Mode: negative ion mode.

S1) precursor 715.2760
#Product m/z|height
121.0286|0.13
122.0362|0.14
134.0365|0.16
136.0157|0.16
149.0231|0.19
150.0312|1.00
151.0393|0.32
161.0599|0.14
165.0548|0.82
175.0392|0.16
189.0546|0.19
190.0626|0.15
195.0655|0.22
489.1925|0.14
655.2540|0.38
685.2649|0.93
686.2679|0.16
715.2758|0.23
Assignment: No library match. No confident formula. Fragments with one fitting formula: 150.0312 C6H4N3O2-, 122.0362 C5H4N3O-. CE 27.5.

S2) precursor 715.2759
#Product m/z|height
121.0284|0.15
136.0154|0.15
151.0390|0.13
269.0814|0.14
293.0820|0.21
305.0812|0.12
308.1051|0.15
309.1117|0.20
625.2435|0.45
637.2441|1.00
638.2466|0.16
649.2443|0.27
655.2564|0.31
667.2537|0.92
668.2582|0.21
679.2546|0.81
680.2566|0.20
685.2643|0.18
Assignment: The ion is C40H43O12-. CE 27.5.

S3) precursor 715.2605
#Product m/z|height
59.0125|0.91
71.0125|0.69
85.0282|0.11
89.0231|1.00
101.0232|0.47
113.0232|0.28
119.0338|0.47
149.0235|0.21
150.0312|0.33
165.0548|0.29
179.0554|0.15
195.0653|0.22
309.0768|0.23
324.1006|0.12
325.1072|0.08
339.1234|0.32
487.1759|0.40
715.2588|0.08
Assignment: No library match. No confident formula. Fragments with one fitting formula: 150.0312 C6H4N3O2-. CE 27.5.

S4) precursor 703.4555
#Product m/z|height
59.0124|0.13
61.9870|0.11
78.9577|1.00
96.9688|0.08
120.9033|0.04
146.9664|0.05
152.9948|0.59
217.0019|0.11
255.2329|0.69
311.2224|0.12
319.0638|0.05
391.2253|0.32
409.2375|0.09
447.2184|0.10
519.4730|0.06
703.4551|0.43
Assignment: Ion formula probably C37H68O10P-. CE 27.5.

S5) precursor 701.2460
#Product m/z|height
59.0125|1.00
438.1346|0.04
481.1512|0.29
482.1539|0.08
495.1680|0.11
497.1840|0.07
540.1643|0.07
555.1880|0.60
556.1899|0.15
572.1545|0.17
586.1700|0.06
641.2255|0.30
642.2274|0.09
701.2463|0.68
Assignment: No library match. Candidate ion formulas, none certain: C36H37N4O11- 0.13. Mass differences fit C2H4O2 to 641.2255. CE 27.5.

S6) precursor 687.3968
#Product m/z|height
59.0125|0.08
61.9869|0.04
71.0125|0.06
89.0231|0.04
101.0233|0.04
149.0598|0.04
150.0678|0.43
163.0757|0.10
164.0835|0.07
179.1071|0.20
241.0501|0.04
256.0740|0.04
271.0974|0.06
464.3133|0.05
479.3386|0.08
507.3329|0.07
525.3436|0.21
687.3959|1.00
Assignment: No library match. Candidate ion formulas, none certain: C36H55N4O9- 0.25. CE 27.5.

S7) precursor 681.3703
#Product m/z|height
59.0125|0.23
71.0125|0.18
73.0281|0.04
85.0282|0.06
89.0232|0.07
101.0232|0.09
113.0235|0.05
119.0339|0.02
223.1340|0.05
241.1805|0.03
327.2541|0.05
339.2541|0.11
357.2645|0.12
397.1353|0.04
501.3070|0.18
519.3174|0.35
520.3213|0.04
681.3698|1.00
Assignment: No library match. Candidate ion formulas, none certain: C33H53N4O11- 0.15. CE 27.5.

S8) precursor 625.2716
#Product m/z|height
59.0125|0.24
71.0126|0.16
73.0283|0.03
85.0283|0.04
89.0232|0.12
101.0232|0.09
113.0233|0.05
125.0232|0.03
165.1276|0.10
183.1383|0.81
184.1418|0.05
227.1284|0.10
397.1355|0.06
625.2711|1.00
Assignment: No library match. Candidate ion formulas, none certain: C28H41N4O12- 0.19. CE 27.5.

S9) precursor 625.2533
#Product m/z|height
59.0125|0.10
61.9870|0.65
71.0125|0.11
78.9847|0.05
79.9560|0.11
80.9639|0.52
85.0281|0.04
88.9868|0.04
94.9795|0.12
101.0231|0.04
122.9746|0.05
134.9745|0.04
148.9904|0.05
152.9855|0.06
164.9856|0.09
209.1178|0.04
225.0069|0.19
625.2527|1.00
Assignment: Ion formula probably C27H45O14S-. CE 27.5.

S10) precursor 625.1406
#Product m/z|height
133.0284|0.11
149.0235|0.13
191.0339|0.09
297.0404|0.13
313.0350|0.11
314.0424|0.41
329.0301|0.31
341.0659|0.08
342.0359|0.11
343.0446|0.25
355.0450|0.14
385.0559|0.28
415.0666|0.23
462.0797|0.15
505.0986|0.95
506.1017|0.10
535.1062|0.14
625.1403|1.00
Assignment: C27H29O17-; most likely C27H30O17 as [M-H]-. No structure assigned. CE 27.5.

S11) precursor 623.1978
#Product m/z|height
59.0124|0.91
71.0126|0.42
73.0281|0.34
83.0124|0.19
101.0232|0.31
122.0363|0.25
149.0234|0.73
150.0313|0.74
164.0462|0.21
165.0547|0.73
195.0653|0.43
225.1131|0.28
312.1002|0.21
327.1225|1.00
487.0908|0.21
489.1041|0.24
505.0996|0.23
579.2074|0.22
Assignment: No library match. No confident formula. Fragments with one fitting formula: 150.0313 C6H4N3O2-, 122.0363 C5H4N3O-. CE 27.5.

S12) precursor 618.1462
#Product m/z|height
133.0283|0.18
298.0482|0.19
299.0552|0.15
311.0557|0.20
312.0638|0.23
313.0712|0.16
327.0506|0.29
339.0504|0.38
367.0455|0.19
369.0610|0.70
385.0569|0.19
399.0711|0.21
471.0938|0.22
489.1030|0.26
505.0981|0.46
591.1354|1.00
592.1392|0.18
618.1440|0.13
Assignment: C28H28NO15-; most likely C28H29NO15 as [M-H]-. No structure assigned. CE 27.5.

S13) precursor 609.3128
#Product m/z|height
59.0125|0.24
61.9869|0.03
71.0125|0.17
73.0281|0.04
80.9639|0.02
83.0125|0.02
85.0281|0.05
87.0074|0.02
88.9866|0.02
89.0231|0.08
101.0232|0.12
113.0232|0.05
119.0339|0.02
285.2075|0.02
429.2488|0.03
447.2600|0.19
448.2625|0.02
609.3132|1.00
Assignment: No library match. Candidate ion formulas, none certain: C29H45N4O10- 0.16. CE 27.5.

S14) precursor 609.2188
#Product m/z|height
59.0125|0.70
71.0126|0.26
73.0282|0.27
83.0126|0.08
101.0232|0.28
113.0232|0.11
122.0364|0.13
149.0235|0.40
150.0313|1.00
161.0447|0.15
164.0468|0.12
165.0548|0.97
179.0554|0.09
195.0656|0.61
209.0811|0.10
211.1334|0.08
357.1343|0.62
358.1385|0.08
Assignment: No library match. No confident formula. Fragments with one fitting formula: 150.0313 C6H4N3O2-, 122.0364 C5H4N3O-. CE 27.5.

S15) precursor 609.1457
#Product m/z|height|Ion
133.0283|0.14|
298.0477|0.13|
299.0555|0.06|
311.0557|0.10|
312.0636|0.12|
313.0713|0.13|
327.0509|0.12|C17H11O7-
339.0509|0.21|C18H11O7-
341.0659|0.12|
369.0612|0.60|C19H13O8-
370.0658|0.07|
381.0612|0.10|
399.0722|0.43|C20H15O9-
411.0717|0.07|
429.0822|0.08|
489.1038|0.41|C23H21O12-
519.1133|0.16|
609.1456|1.00|C27H29O16- precursor
Assignment: Likely Luteolin 6-C-glucoside 8-C-arabinoside, O=c1cc(-c2ccc(O)c(O)c2)oc2c(C3OC(CO)C(O)C(O)C3O)c(O)c(C3OC(CO)C(O)C(O)C3O)c(O)c12 or a close isomer (C27H30O16, [M-H]-). CE 27.5.
Possible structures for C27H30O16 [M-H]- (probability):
- Luteolin 6-C-glucoside 8-C-arabinoside, O=c1cc(-c2ccc(O)c(O)c2)oc2c(C3OC(CO)C(O)C(O)C3O)c(O)c(C3OC(CO)C(O)C(O)C3O)c(O)c12: 27%
- something else: 73%

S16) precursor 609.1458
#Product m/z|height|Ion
133.0283|0.22|
298.0486|0.13|C16H10O6-•
312.0636|0.13|
327.0515|0.18|C17H11O7-
339.0507|0.27|
343.0446|0.22|
367.0454|0.12|
369.0614|0.46|C19H13O8-
385.0563|0.23|C19H13O9-
399.0728|0.23|C20H15O9-
415.0667|0.16|C20H15O10-
447.0929|0.14|C21H19O11-
471.0947|0.12|C23H19O11-
489.1036|0.51|C23H21O12-
505.0986|1.00|C23H21O13-
506.1001|0.14|
591.1357|0.67|C27H27O15-
609.1454|0.83|C27H29O16- precursor
Assignment: [M-H]- of C27H30O16; a weak lead is CC1OC(c2c(O)c(C3OC(CO)C(O)C(O)C3O)c3oc(-c4ccc(O)c(O)c4)c(O)c(=O)c3c2O)C(O)C(O)C1O or something close to it. CE 27.5.

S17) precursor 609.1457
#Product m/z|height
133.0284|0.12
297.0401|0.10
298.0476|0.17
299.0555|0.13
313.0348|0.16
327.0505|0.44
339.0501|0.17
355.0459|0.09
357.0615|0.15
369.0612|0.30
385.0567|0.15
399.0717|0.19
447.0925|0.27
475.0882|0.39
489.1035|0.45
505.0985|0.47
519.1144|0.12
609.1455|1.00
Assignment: C27H29O16-; most likely C27H30O16 as [M-H]-. No structure assigned. CE 27.5.

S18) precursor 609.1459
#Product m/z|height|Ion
117.0334|0.08|
177.0188|0.08|C9H5O4-
207.0292|0.09|
281.0457|0.11|C16H9O5-
298.0483|0.37|C16H10O6-•
299.0541|0.07|
313.0350|0.15|
326.0429|0.12|C17H10O7-•
327.0490|0.20|
339.0511|0.12|C18H11O7-
369.0615|0.27|C19H13O8-
399.0723|0.19|C20H15O9-
446.0847|0.11|
489.1037|0.76|C23H21O12-
490.1074|0.10|
505.0985|0.10|C23H21O13-
519.1145|0.10|C24H23O13-
609.1461|1.00|C27H29O16- precursor
Assignment: [M-H]- of C27H30O16; a weak lead is Luteolin 6-C-glucoside 8-C-arabinoside, O=c1cc(-c2ccc(O)c(O)c2)oc2c(C3OC(CO)C(O)C(O)C3O)c(O)c(C3OC(CO)C(O)C(O)C3O)c(O)c12 or something close to it. CE 27.5.

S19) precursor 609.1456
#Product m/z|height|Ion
133.0281|0.24|
298.0475|0.16|
299.0549|0.14|
300.0279|0.17|C15H8O7-•
311.0554|0.13|
312.0644|0.15|C17H12O6-•
327.0503|0.19|
339.0500|0.30|
367.0440|0.17|
369.0612|0.66|
385.0565|0.32|C19H13O9-
399.0713|0.28|
415.0682|0.24|C20H15O10-
489.1043|0.60|C23H21O12-
505.0988|1.00|C23H21O13-
506.1035|0.14|
591.1350|0.73|C27H27O15-
609.1464|0.72|C27H29O16- precursor
Assignment: [M-H]- of C27H30O16; a weak lead is CC1OC(c2c(O)c(C3OC(CO)C(O)C(O)C3O)c3oc(-c4ccc(O)c(O)c4)c(O)c(=O)c3c2O)C(O)C(O)C1O or something close to it. CE 27.5.

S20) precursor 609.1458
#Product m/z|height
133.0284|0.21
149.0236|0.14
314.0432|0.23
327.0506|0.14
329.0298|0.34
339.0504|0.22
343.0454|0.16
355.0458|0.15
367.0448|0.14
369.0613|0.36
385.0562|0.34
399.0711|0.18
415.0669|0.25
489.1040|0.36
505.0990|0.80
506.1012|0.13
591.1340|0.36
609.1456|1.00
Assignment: C27H29O16-; most likely C27H30O16 as [M-H]-. No structure assigned. CE 27.5.

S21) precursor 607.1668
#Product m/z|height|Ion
70.0784|0.07|
269.0454|0.39|C15H9O5-
270.0503|0.04|
283.0609|0.12|C16H11O5-
284.0321|0.05|
296.0324|0.09|
297.0400|0.39|
298.0475|0.12|
311.0563|0.43|C17H11O6-
312.0635|0.81|
313.0677|0.09|
327.0503|0.05|
341.0667|0.16|C18H13O7-
344.0528|0.07|
503.1195|0.72|C24H23O12-
504.1228|0.08|
533.1296|0.18|C25H25O13-
607.1667|1.00|C28H31O15- precursor
Assignment: The ion is C28H31O15-. CE 27.5.

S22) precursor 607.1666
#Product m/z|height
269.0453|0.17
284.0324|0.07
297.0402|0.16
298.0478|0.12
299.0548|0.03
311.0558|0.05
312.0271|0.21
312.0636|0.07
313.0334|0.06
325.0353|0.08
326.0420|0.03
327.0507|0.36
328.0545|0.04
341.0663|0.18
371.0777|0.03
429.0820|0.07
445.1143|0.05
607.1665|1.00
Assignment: C28H31O15-; most likely C28H32O15 as [M-H]-. No structure assigned. CE 27.5.

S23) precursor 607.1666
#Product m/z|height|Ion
59.0124|0.09|
297.0403|0.30|C16H9O6-
298.0479|0.88|C16H10O6-•
299.0518|0.09|
309.0409|0.04|C17H9O6-
313.0701|0.07|
325.0353|0.17|C17H9O7-
326.0401|0.05|
341.0661|1.00|
342.0690|0.09|
355.0815|0.05|
383.0770|0.22|C20H15O8-
403.1771|0.05|C22H27O7-
409.0927|0.08|C22H17O8-
427.1028|0.22|
607.1666|0.82|C28H31O15- precursor
Assignment: C28H31O15-; most likely C28H32O15 as [M-H]-. No structure assigned. CE 27.5.

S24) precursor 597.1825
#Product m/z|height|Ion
119.0491|0.09|
123.0441|0.19|
125.0233|0.14|
139.0391|0.10|
167.0341|0.31|
179.0343|0.10|
189.0550|0.08|
209.0450|0.26|
239.0557|0.10|C11H11O6-
315.0875|0.17|C17H15O6-
357.0977|1.00|C19H17O7-
358.1013|0.10|
387.1084|0.75|C20H19O8-
388.1117|0.09|
417.1191|0.26|C21H21O9-
459.1299|0.10|C23H23O10-
477.1401|0.18|C23H25O11-
597.1827|0.11|C27H33O15- precursor
Assignment: Tentatively Phloretin + C-Hex, C-Hex, O=C(CCc1ccc(O)cc1)c1c(O)c(C2OC(CO)C(O)C(O)C2O)c(O)c(C2OC(CO)C(O)C(O)C2O)c1O (C27H34O15, [M-H]-). CE 27.5.
Possible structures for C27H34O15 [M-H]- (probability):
- Phloretin + C-Hex, C-Hex, O=C(CCc1ccc(O)cc1)c1c(O)c(C2OC(CO)C(O)C(O)C2O)c(O)c(C2OC(CO)C(O)C(O)C2O)c1O: 53%
- something else: 47%

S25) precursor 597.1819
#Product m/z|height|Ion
83.0126|0.21|
123.0441|0.28|
125.0233|0.23|
139.0396|0.19|C7H7O3-
167.0339|0.67|
179.0338|0.18|
209.0450|0.84|C10H9O5-
221.0457|0.21|C11H9O5-
239.0557|0.43|C11H11O6-
251.0560|0.89|C12H11O6-
281.0664|0.89|C13H13O7-
311.0773|0.46|C14H15O8-
357.0980|0.90|C19H17O7-
387.1078|1.00|
417.1199|0.36|C21H21O9-
459.1303|0.19|C23H23O10-
477.1424|0.43|C23H25O11-
597.1852|0.24|C27H33O15- precursor
Assignment: The ion is C27H33O15-. CE 27.5.

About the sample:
Study organism: Passiflora edulis
MS platform: Q Exactive
Project: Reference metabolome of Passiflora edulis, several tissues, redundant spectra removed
